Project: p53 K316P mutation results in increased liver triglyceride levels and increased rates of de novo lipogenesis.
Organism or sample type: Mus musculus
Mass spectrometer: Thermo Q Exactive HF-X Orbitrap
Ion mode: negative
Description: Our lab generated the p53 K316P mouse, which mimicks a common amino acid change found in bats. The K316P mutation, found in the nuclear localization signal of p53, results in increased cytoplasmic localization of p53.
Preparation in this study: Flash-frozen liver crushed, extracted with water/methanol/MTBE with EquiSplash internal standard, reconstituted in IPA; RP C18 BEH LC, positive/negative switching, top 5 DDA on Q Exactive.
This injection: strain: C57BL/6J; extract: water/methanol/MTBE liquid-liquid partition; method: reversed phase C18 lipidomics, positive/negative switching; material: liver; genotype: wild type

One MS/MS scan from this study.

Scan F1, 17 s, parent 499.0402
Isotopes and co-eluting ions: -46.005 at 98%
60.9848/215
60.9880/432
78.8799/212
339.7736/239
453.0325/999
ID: Reads as inorganic or metal-containing ion.
